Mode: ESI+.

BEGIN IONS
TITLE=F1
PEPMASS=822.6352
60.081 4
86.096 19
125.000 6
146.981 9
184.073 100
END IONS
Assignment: Likely the lipid PC O-40:5 (C48H88NO7P, [M+H]+). Confidence 0.89. Energy setting: 27.5.
Annotated peaks: m/z 86.096 C5H12N+; m/z 125.000 C2H6O4P+

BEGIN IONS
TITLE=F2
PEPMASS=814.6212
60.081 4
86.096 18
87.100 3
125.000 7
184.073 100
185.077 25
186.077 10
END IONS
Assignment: Likely the lipid PC 38:3 (C46H86NO8P, [M+H]+). What was isolated is the M+2 isotope of that ion. Confidence 0.75. Energy setting: 27.5.

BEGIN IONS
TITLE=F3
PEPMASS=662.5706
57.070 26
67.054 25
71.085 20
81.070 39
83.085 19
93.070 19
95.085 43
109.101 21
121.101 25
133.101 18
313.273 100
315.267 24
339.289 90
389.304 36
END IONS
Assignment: Best ion formula, uncertain: C41H76NO5+. Energy setting: 27.5.
Annotated peaks: m/z 57.070 C4H9+; m/z 67.054 C5H7+; m/z 71.085 C5H11+; m/z 81.070 C6H9+; m/z 83.085 C6H11+; m/z 93.070 C7H9+; m/z 95.085 C7H11+; m/z 109.101 C8H13+; m/z 121.101 C9H13+; m/z 133.101 C10H13+; m/z 313.273 C19H37O3+; m/z 315.267 C22H35O+; m/z 339.289 C21H39O3+; m/z 389.304 C25H41O3+

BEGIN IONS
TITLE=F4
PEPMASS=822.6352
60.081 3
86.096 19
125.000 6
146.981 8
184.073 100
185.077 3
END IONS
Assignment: Likely the lipid PC O-40:5 (C48H88NO7P, [M+H]+). Confidence 0.89. Energy setting: 27.5.
Annotated peaks: m/z 86.096 C5H12N+; m/z 125.000 C2H6O4P+

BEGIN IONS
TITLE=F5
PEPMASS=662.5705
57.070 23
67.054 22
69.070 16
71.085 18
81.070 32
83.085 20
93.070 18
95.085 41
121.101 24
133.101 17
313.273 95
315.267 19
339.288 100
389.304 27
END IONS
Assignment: Best ion formula, uncertain: C41H76NO5+. Energy setting: 27.5.
Annotated peaks: m/z 57.070 C4H9+; m/z 67.054 C5H7+; m/z 69.070 C5H9+; m/z 71.085 C5H11+; m/z 81.070 C6H9+; m/z 83.085 C6H11+; m/z 93.070 C7H9+; m/z 95.085 C7H11+; m/z 121.101 C9H13+; m/z 133.101 C10H13+; m/z 313.273 C19H37O3+; m/z 315.267 C22H35O+; m/z 339.288 C21H39O3+; m/z 389.304 C25H41O3+

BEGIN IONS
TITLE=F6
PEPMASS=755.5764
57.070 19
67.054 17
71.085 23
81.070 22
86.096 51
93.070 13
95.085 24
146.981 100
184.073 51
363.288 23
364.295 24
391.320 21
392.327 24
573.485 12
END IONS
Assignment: Composition C43H81NO7P+; not identified further. Class: Glycerophospholipids. What was isolated is the M+1 isotope of that ion. Confidence 0.97. Energy setting: 27.5.

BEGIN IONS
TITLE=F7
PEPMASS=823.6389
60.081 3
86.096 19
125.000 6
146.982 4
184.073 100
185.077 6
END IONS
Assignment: Likely the lipid PC O-40:5 (C48H88NO7P, [M+H]+). What was isolated is the M+1 isotope of that ion. Confidence 0.82. Energy setting: 27.5.

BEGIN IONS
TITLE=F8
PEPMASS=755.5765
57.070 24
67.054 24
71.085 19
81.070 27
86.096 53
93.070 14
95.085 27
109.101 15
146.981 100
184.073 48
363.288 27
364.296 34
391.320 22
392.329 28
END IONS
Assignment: Composition C43H81NO7P+; not identified further. Class: Glycerophospholipids. What was isolated is the M+1 isotope of that ion. Confidence 0.98. Energy setting: 27.5.

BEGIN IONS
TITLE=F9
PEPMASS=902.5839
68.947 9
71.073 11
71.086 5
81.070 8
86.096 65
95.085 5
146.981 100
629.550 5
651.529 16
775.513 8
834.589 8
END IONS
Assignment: Low-mass fragments fit 95.085 C7H11+, 86.096 C5H12N+, 81.070 C6H9+. Commonly read as 86.096 (leucine or isoleucine immonium), though other structures fit. No formula scored well. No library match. Energy setting: 27.5.

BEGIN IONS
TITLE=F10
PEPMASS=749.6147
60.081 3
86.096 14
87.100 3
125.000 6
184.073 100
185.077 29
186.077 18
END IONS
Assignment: Low-mass fragments fit 86.096 C5H12N+. Formula candidates: C41H86N2O7P+ 0.47. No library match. Energy setting: 27.5.

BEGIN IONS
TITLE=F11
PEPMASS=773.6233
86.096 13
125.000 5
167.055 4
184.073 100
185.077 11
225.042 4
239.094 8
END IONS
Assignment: Lipid PC O-36:2 (C44H86NO7P, [M+H]+); chains and positions are not fixed. What was isolated is the M+1 isotope of that ion. Confidence 0.92. Energy setting: 27.5.

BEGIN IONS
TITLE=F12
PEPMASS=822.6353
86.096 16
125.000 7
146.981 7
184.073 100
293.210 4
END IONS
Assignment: Likely the lipid PC O-40:5 (C48H88NO7P, [M+H]+). Confidence 0.89. Energy setting: 27.5.
Annotated peaks: m/z 86.096 C5H12N+; m/z 125.000 C2H6O4P+; m/z 293.210 C18H29O3+

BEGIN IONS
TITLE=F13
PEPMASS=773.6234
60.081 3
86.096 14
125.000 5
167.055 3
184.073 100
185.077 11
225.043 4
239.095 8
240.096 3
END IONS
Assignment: Lipid PC O-36:2 (C44H86NO7P, [M+H]+); chains and positions are not fixed. What was isolated is the M+1 isotope of that ion. Confidence 0.92. Energy setting: 27.5.

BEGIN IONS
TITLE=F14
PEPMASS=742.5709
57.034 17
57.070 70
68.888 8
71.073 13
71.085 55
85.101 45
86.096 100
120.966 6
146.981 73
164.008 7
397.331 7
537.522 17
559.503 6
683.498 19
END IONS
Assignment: Likely formula C40H82NO7P ([M+Na]+, ion C40H82NNaO7P+). Class: Glycerophospholipids. Confidence 0.85. Energy setting: 27.5.
Annotated peaks: m/z 57.034 C3H5O+; m/z 57.070 C4H9+; m/z 71.085 C5H11+; m/z 85.101 C6H13+; m/z 86.096 C5H12N+; m/z 146.981 C2H5NaO4P+; m/z 164.008 C2H8NNaO4P+; m/z 397.331 C24H45O4+; m/z 537.522 C35H69O3+; m/z 683.498 C37H73NaO7P+ (loss of C3H9N)

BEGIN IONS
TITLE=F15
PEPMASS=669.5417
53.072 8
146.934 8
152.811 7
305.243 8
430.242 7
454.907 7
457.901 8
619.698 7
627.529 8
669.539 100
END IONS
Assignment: Composition C41H74NaO5+; not identified further. Another ion of the same compound would help confirm this. Energy setting: 27.5.
